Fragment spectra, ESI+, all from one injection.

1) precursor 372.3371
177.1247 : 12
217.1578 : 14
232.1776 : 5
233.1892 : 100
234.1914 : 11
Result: Tentative formulas, best first: C24H42N3+ (score 0.40, explains 85%). Eluted at 630 s.

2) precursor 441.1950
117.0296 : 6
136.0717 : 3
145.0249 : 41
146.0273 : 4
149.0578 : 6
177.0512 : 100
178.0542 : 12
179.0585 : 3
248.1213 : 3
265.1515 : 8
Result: Tentative formulas, best first: C23H29N4O3S+ (score 0.17, explains 97%). Eluted at 243 s.

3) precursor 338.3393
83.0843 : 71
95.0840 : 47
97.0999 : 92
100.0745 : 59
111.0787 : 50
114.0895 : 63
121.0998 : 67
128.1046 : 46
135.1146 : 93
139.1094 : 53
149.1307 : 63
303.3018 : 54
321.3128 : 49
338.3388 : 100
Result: Mass differences fit NH3 to 321.3128, H2O + NH3 to 303.3018. Tentative composition C22H44NO+. Eluted at 553 s.

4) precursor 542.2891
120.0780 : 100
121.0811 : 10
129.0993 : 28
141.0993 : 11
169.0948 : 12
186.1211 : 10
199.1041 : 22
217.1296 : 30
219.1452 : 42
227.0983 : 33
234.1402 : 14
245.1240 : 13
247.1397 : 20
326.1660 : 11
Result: Unassigned. Eluted at 227 s.

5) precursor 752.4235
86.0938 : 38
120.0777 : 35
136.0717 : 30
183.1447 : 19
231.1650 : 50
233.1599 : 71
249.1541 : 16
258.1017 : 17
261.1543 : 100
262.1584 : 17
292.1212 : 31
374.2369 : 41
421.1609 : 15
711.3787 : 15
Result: Not annotated. Eluted at 292 s.

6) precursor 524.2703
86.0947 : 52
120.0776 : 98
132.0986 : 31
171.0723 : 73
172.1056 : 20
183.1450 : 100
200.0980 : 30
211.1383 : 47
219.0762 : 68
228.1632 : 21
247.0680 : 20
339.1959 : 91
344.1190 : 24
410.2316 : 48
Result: Fragments with one fitting formula: 86.0947 C5H12N+. Eluted at 276 s.

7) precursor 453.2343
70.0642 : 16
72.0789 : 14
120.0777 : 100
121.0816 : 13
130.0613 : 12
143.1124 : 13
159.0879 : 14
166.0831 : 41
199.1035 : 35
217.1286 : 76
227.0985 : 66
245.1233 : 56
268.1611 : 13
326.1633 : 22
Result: Fragments with one fitting formula: 72.0789 C4H10N+, 70.0642 C4H8N+. Eluted at 248 s.

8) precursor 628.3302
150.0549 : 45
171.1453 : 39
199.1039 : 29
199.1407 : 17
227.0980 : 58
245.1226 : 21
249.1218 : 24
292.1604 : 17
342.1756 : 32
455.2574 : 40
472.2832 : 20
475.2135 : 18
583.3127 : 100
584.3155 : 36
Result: No confident match or formula. Eluted at 252 s.

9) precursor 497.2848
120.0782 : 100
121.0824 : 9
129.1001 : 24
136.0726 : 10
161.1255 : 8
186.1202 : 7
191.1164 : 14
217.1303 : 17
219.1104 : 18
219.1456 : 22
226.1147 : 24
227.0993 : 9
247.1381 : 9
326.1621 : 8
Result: Not annotated. Eluted at 231 s.

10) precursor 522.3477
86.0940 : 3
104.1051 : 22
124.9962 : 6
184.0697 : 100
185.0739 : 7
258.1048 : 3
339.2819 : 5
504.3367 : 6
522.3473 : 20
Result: Fragments with one fitting formula: 104.1051 C5H14NO+. Eluted at 400 s.

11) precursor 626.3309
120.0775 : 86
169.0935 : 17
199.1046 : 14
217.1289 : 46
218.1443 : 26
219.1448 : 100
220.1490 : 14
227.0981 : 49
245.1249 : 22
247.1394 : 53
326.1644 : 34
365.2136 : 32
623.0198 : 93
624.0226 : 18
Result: No annotation. Eluted at 249 s.

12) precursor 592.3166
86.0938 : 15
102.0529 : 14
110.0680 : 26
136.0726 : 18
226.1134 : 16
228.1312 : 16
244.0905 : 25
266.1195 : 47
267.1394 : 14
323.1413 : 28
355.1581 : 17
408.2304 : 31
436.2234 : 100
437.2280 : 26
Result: Fragments with one fitting formula: 102.0529 C4H8NO2+. Eluted at 225 s.

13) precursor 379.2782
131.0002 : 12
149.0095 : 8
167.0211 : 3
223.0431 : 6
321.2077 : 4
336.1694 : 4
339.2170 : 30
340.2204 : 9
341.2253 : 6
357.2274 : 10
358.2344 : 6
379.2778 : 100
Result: Tentative composition C21H40NaO4+. This ion alone may not settle the call. Eluted at 486 s.

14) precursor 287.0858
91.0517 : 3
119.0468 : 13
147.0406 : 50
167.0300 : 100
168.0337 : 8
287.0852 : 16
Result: Tentative formulas, best first: C9H16N2NaO7+ (score 0.20, explains 86%). Eluted at 312 s.

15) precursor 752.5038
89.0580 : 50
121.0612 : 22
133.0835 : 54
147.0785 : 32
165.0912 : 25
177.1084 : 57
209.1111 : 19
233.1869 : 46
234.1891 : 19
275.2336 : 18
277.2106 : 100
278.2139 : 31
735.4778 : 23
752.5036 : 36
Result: Mass differences fit NH3 to 735.4778. Fragments with one fitting formula: 89.0580 C4H9O2+. Eluted at 403 s.

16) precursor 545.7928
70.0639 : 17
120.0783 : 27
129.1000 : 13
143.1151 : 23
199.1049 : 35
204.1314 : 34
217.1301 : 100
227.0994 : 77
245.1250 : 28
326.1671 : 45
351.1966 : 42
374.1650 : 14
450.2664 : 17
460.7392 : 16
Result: Fragments with one fitting formula: 70.0639 C4H8N+. Eluted at 224 s.

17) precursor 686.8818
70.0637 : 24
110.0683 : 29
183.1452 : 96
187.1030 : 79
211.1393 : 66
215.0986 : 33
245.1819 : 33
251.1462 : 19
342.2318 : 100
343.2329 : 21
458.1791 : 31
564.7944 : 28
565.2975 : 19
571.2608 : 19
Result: Fragments with one fitting formula: 70.0637 C4H8N+. Eluted at 272 s.

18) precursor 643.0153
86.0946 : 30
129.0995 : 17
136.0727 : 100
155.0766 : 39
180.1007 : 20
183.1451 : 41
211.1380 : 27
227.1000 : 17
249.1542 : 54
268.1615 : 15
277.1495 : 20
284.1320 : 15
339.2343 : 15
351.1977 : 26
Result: Fragments with one fitting formula: 86.0946 C5H12N+. Eluted at 231 s.

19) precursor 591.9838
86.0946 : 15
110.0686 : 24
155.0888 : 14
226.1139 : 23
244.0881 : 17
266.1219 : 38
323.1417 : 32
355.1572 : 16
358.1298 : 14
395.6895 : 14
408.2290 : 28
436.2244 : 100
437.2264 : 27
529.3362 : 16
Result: Fragments with one fitting formula: 86.0946 C5H12N+. Eluted at 224 s.

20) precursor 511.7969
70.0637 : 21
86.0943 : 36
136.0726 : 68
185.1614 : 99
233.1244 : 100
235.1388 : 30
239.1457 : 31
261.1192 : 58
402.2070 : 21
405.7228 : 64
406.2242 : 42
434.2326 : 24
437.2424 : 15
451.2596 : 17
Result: Fragments with one fitting formula: 70.0637 C4H8N+. Eluted at 227 s.

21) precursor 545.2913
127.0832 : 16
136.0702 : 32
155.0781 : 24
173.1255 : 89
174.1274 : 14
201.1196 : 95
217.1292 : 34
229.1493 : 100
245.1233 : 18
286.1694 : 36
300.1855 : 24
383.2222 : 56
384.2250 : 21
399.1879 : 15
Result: Unassigned. Eluted at 258 s.

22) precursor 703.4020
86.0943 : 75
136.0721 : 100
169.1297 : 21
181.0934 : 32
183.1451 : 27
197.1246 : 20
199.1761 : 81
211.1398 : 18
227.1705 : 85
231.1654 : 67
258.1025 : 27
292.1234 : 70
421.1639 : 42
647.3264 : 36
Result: Not annotated. Eluted at 279 s.

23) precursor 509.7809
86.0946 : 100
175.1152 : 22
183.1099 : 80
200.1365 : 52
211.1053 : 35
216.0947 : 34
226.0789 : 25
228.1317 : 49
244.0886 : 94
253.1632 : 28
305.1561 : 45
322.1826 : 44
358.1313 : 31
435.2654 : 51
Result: Fragments with one fitting formula: 86.0946 C5H12N+. Eluted at 223 s.

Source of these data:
Organism or sample type: Mus musculus
Mass spectrometer: impact
Method: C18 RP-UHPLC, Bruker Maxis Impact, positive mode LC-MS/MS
Keywords: GNPS, Metabolomics, mus musculus
